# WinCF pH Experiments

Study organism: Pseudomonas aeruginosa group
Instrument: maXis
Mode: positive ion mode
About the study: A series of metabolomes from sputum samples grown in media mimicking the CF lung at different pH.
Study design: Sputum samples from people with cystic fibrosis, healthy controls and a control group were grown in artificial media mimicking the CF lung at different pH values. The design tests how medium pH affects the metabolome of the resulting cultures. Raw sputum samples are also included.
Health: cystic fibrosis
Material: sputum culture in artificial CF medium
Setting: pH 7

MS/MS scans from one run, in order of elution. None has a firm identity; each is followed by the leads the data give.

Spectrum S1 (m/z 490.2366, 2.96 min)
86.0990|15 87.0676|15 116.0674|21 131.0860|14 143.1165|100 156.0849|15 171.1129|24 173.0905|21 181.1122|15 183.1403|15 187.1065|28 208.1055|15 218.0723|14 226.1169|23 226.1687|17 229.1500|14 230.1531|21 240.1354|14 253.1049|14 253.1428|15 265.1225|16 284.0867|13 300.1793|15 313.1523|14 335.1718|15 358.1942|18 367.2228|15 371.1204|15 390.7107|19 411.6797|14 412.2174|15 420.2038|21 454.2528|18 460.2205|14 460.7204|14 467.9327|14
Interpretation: Losses from the precursor: C5H8O4 to 358.1942. Low-mass fragments fit 131.0860 C10H11+. Formula: undetermined. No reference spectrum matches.

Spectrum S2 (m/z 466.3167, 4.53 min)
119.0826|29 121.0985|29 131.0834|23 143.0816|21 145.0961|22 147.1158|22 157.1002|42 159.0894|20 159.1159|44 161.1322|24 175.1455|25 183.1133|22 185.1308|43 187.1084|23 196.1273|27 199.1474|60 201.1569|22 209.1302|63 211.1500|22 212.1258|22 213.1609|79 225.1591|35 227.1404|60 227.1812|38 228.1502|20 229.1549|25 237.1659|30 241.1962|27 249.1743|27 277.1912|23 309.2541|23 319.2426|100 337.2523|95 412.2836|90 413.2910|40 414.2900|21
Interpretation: The ion is C26H44NO6+. This scan alone may not settle the call.

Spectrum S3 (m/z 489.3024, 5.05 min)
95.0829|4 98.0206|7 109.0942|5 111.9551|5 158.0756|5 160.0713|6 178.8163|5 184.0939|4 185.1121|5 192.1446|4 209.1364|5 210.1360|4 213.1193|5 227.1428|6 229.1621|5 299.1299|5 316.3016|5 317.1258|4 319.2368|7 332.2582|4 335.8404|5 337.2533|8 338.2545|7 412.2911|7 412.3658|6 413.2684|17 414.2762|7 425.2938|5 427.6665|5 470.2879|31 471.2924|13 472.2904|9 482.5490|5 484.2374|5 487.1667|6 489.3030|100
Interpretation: Tentative composition C26H43NNaO6+. What was isolated is the M+1 isotope of that ion.

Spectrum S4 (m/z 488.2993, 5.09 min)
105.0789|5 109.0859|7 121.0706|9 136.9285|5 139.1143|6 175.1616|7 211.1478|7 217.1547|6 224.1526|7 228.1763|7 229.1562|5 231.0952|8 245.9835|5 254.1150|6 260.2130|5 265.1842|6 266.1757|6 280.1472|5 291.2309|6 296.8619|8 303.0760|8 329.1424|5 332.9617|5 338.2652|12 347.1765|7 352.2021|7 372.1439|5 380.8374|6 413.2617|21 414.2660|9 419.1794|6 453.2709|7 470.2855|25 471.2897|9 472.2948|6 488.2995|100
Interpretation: Tentative composition C26H43NNaO6+.

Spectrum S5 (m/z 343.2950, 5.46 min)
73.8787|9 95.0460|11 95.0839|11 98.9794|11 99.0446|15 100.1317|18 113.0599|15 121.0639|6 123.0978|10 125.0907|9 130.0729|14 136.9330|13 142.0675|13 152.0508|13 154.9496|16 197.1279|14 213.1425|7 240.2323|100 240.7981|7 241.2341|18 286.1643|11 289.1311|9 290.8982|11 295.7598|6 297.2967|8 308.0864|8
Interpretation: The ion is C19H39N2O3+.

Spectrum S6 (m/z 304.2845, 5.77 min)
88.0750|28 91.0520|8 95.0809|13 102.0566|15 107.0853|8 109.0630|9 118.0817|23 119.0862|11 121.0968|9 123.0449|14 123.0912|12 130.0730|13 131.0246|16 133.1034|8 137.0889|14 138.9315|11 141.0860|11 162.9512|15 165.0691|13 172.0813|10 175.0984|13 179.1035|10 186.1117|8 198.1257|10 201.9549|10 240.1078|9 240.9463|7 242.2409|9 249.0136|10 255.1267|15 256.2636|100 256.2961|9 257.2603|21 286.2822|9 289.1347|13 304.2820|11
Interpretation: Tentative composition C17H38NO3+. Much of the strong signal is not assigned to this ion.

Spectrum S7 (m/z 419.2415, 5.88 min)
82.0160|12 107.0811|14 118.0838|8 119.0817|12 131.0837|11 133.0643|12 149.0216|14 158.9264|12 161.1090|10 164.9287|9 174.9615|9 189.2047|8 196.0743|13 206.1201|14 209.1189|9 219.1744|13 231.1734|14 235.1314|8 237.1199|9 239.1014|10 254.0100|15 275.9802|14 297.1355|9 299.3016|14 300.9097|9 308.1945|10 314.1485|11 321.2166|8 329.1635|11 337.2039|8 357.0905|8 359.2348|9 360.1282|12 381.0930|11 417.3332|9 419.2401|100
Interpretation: Tentative composition C22H36NaO6+. This ion alone may not settle the call.

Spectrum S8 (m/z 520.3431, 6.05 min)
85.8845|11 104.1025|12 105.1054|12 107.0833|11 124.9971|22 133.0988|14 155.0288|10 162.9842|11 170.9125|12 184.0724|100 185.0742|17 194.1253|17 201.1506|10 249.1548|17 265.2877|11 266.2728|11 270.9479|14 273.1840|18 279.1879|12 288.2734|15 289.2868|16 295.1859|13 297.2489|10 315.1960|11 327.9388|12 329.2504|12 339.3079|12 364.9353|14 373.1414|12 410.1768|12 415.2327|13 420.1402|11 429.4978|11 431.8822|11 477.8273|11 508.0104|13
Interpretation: Tentative composition C26H51NO7P+. This scan alone may not settle the call.

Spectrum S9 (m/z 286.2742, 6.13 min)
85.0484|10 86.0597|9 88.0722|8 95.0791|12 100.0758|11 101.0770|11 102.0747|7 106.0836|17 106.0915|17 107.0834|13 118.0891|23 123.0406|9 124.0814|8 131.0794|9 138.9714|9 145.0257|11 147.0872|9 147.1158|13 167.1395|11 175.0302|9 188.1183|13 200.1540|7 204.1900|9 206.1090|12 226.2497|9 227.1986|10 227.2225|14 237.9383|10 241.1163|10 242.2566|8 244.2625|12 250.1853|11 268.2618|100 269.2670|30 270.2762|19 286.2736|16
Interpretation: Ion C17H36NO2+, likely [M+H]+ of C17H35NO2; structure open. Much of the strong signal is not assigned to this ion.

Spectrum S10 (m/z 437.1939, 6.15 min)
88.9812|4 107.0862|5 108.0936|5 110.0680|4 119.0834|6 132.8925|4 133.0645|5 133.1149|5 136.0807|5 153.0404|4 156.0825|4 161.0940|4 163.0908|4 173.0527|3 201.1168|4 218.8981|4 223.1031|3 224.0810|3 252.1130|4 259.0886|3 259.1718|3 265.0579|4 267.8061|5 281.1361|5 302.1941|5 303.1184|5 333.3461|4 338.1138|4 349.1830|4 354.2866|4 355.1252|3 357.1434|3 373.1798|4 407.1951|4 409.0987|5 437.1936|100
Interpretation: Tentative composition C24H30NaO6+. This scan alone may not settle the call.

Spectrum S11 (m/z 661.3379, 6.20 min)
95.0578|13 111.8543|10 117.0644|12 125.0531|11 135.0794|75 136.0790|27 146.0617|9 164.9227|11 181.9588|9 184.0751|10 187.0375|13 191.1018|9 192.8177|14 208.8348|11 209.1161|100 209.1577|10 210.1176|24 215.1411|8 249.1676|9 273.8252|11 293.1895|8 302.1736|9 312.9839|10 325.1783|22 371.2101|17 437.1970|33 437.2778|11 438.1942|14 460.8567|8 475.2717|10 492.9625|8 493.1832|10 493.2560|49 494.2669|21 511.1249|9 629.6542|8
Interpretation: Tentative composition C39H49O9+.
Assigned peaks: 135.0794 = C9H11O+; 209.1161 = C12H17O3+; 293.1895 = C21H25O+; 325.1783 = C21H25O3+; 437.1970 = C26H29O6+; 493.1832 = C28H29O8+ loss of C11H20O; 493.2560 = C30H37O6+ loss of C9H12O3; 494.2669 = C30H38O6+•
Ranked candidates for C39H48O9 [M+H]+: COC(O)COc1ccc(C(C)(C)c2ccc(OCC(O)COc3ccc(C(C)(C)c4ccc(OCC(O)OC)cc4)cc3)cc2)cc1 (0.20); CC(C)(c1ccc(OCC(O)CO)cc1)c1ccc(OCC(O)COc2ccc(C(C)(C)c3ccc(OCC(O)CO)cc3)cc2)cc1 (0.18); something else (0.62)

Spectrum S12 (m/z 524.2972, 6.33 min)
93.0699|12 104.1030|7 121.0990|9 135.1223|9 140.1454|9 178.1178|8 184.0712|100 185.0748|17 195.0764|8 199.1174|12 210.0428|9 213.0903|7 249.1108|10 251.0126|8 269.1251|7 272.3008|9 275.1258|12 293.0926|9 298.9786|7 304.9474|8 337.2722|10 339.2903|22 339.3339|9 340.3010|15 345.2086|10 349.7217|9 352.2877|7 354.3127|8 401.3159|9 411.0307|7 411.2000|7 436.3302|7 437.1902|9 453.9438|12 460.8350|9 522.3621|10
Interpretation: Tentative composition C24H47NO9P+.

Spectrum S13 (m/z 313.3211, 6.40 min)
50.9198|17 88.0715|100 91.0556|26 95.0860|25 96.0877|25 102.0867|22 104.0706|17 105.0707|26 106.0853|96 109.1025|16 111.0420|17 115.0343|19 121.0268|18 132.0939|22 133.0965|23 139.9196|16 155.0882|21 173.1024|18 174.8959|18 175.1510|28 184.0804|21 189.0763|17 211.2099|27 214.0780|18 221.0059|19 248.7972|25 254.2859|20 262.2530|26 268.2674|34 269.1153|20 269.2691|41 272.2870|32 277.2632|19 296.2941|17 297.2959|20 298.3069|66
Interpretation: Losses from the precursor: NH3 to 296.2941. Low-mass fragments fit 106.0853 C4H12NO2+, 105.0707 C8H9+, 104.0706 C4H10NO2+, 95.0860 C7H11+. Formula: undetermined. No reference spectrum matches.

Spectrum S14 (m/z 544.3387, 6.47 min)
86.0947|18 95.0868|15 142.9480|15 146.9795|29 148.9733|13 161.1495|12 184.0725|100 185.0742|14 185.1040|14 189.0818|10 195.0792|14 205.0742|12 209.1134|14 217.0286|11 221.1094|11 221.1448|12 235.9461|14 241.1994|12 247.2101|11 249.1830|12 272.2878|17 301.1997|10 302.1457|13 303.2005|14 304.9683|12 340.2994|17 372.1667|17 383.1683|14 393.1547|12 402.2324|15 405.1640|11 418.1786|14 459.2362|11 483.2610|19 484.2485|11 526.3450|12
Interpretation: The ion is C26H52NNaO7P+. This scan alone may not settle the call.

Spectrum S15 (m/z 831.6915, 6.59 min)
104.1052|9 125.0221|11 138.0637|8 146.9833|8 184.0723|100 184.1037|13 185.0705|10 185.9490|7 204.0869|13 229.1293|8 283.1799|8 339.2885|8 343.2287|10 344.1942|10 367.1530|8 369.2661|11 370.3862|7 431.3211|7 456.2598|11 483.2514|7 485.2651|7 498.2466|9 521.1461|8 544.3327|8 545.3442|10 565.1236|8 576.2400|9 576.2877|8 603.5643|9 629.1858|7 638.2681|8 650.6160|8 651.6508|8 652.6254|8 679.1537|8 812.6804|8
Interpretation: Likely the lipid SM 42:1;O3 (C47H95N2O7P, [M+H]+). This scan alone may not settle the call.
Assigned peaks: 146.9833 = C4H4O4P+; 185.0705 = C11H9N2O+; 339.2885 = C21H39O3+; 652.6254 = C41H82NO4+ loss of C6H14NO3P
